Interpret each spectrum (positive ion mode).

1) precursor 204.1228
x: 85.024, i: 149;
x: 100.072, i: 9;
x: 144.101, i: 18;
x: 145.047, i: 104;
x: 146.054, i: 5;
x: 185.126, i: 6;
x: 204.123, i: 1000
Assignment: Ion formula C9H18NO4+; adduct and structure open. Retention time: 0.3 min.

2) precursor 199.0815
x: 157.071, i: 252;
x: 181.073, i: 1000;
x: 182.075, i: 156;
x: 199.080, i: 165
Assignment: Likely formula C7H10N4O3 ([M+H]+, ion C7H11N4O3+). This scan alone may not settle the call. Retention time: 0.3 min.
Peak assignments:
199.080 C7H11N4O3+ (precursor)
181.073 C7H9N4O2+ loss of H2O
157.071 C5H9N4O2+ loss of C2H2O

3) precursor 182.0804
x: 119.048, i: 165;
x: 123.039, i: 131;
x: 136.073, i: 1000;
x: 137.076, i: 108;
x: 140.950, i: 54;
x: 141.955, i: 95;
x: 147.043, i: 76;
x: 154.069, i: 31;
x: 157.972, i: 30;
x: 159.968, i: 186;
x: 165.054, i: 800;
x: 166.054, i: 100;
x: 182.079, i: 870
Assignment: Ion formula C9H12NO3+; adduct and structure open. This scan alone may not settle the call. Retention time: 0.4 min.

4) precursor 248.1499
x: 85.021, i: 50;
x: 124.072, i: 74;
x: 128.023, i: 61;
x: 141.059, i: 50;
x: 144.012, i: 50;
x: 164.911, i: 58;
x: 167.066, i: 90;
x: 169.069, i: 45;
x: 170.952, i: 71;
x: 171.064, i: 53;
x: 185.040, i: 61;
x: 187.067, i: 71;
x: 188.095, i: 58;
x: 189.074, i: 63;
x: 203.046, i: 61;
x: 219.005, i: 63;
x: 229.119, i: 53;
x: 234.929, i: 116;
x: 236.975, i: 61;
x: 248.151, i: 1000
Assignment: Best ion formula, uncertain: C11H22NO5+. This scan alone may not settle the call. Retention time: 0.4 min.

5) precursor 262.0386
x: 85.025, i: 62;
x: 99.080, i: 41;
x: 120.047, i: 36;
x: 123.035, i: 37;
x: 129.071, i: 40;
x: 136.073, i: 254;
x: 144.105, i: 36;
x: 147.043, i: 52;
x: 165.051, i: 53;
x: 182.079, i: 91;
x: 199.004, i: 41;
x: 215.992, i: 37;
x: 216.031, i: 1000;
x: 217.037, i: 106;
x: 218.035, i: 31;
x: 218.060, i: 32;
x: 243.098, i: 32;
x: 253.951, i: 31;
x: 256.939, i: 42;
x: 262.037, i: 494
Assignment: Likely tyrosine O-sulfate, NC(Cc1ccc(OS(=O)(=O)O)cc1)C(=O)O (C9H11NO6S, [M+H]+). Likely class: Carboxylic acids and derivatives. Retention time: 0.4 min.
Candidates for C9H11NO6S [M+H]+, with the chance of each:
tyrosine O-sulfate, NC(Cc1ccc(OS(=O)(=O)O)cc1)C(=O)O: 0.70
N-sulfotyrosine, O=C(O)C(Cc1ccc(O)cc1)NS(=O)(=O)O: 0.04
other: 0.26
Peak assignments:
262.037 C9H12NO6S+ (precursor)
216.031 C8H10NO4S+ loss of CH2O2
199.004 C8H7O4S+ loss of CH5NO2
182.079 C9H12NO3+ (*Oc1ccc(CC(N)C(=O)O)cc1)
99.080 C6H11O+ loss of C3HNO5S

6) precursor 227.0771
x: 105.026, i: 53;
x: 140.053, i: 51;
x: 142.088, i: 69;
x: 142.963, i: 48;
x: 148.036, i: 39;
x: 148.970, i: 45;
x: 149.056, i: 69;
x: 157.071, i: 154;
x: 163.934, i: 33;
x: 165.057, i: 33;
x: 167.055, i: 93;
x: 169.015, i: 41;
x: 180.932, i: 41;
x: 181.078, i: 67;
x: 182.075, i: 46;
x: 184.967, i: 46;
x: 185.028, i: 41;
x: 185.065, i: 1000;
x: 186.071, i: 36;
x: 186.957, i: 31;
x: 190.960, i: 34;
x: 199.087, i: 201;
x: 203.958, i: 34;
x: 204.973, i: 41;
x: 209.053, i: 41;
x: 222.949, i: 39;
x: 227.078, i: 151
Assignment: Likely formula C8H10N4O4 ([M+H]+, ion C8H11N4O4+). Retention time: 0.4 min.
Candidates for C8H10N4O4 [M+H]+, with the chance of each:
5-Acetylamino-6-formylamino-3-methyluracil, CC(=O)Nc1c(NC=O)[nH]c(=O)n(C)c1=O: 0.47
CC(=O)N1C(=O)NC2C1NC(=O)N2C(C)=O: 0.05
CC(=O)N1C(=O)NC2NC(=O)N(C(C)=O)C21: 0.04
other: 0.44
Peak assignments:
227.078 C8H11N4O4+ (precursor)
185.065 C6H9N4O3+ loss of C2H2O
167.055 C6H7N4O2+ loss of C2H4O2
157.071 C5H9N4O2+ loss of C3H2O2
149.056 C4H9N2O4+ loss of C4H2N2

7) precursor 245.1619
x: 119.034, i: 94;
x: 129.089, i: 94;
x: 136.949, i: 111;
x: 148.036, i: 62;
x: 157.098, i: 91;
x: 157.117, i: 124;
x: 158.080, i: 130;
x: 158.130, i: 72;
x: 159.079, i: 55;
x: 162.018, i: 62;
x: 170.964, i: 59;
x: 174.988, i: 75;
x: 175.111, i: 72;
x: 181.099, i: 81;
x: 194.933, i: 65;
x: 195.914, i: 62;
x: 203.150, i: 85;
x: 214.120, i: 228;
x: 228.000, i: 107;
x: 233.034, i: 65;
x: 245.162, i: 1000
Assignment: Precursor loses CH5N to 214.120, C2H2O to 203.150. Retention time: 0.4 min.

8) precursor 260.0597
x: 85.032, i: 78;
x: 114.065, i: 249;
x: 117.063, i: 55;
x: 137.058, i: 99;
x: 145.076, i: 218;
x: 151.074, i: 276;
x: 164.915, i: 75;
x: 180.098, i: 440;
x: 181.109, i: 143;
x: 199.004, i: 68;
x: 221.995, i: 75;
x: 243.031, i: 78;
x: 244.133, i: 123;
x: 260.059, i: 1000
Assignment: Ion formula C10H14NO5S+; adduct and structure open. This scan alone may not settle the call. Retention time: 0.4 min.

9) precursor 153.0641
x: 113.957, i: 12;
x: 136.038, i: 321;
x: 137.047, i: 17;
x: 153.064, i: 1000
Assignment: Likely formula C7H8N2O2 ([M+H]+, ion C7H9N2O2+). This scan alone may not settle the call. Retention time: 0.4 min.
Candidates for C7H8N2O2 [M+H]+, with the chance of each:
N1-Methyl-4-pyridone-3-carboxamide, Cn1ccc(=O)c(C(N)=O)c1: 0.22
other: 0.78
Peak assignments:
153.064 C7H9N2O2+ (precursor)
136.038 C7H6NO2+ loss of NH3

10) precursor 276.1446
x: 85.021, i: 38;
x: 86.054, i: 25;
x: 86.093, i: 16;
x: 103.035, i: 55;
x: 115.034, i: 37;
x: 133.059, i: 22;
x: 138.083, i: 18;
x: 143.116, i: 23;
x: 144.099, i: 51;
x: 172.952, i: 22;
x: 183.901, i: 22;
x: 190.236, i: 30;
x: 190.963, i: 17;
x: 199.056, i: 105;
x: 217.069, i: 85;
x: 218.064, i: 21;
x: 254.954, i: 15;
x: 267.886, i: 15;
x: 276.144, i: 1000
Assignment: Best ion formula, uncertain: C12H22NO6+. This scan alone may not settle the call. Retention time: 0.4 min.

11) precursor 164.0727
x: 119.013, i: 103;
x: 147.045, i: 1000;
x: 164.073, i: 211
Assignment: Precursor loses NH3 to 147.045. Tentative formulas, best first: C6H14NO2S+, score 0.15. Retention time: 0.5 min.

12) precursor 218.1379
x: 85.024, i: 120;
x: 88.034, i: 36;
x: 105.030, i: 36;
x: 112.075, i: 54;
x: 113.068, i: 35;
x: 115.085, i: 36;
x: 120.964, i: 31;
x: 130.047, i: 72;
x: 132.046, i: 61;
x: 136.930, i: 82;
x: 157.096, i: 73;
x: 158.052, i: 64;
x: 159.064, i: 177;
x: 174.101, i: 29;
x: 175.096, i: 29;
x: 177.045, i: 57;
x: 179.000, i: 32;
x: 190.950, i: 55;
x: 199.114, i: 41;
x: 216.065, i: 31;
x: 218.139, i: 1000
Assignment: Ion formula C10H20NO4+; adduct and structure open. This scan alone may not settle the call. Retention time: 0.5 min.

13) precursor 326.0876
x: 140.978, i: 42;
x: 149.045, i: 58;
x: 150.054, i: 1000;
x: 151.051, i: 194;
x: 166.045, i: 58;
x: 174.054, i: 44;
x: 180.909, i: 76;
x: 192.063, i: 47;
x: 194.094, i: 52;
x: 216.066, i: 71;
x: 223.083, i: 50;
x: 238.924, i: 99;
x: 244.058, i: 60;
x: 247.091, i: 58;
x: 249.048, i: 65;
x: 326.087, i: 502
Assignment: Likely formula C14H15NO8 ([M+H]+, ion C14H16NO8+). Likely class: Organooxygen compounds. This scan alone may not settle the call. Retention time: 0.5 min.
Peak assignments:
326.087 C14H16NO8+ (precursor)
244.058 C13H10NO4+ loss of CH6O4
216.066 C12H10NO3+ loss of C2H6O5
192.063 C10H10NO3+ loss of C4H6O5
174.054 C10H8NO2+ loss of C4H8O6
150.054 C8H8NO2+ loss of C6H8O6
149.045 C5H9O5+ loss of C9H7NO3

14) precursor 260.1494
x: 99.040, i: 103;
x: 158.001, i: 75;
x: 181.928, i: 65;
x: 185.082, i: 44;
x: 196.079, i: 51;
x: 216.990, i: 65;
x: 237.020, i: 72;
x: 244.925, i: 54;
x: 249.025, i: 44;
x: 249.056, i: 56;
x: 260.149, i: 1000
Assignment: Ion formula C12H22NO5+; adduct and structure open. This scan alone may not settle the call. Retention time: 0.5 min.

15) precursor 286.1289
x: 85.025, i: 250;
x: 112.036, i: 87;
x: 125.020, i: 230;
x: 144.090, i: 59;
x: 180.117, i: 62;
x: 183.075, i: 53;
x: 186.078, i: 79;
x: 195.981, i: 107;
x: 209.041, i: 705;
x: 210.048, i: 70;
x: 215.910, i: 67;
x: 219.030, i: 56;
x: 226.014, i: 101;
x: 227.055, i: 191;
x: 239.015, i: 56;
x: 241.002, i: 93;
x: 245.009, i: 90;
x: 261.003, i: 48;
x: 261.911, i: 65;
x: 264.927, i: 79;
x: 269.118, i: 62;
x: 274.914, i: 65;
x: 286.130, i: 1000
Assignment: Ion formula C13H20NO6+; adduct and structure open. This scan alone may not settle the call. Much of the strong signal is not assigned to this ion. Retention time: 0.5 min.

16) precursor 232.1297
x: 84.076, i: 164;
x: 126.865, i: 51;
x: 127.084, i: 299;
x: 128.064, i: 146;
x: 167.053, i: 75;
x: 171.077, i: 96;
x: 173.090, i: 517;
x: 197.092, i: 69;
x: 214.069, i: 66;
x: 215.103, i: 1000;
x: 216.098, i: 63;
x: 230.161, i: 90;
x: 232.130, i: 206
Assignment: Tentatively N-acetylhomocitrulline, CC(=O)NC(CCCCNC(N)=O)C(=O)O (C9H17N3O4, [M+H]+). Likely class: Carboxylic acids and derivatives. Retention time: 0.5 min.
Candidates, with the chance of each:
N-acetylhomocitrulline, CC(=O)NC(CCCCNC(N)=O)C(=O)O as [M+H]+: 0.56
N-[4-(2,5-dioxo-1,3-oxazolidin-4-yl)butyl]acetamide, CC(=O)NCCCCC1NC(=O)OC1=O as [M+NH4]+: 0.04
(5-acetamido-6-amino-6-oxohexyl)carbamic acid, CC(=O)NC(CCCCNC(=O)O)C(N)=O as [M+H]+: 0.03
other: 0.37
Peak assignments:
232.130 C9H18N3O4+ (precursor)
216.098 C8H14N3O4+ loss of CH4
215.103 C9H15N2O4+ loss of NH3
197.092 C9H13N2O3+ loss of H2O + NH3
173.090 C7H13N2O3+ loss of C2H5NO
171.077 C7H11N2O3+ loss of C2H7NO
127.084 C6H11N2O+ loss of C3H7NO3

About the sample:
Source: Homo sapiens
Instrument: maXis
Run details: clinical group: healthy; material: urine
Dataset: DrugMetabolism
Keywords: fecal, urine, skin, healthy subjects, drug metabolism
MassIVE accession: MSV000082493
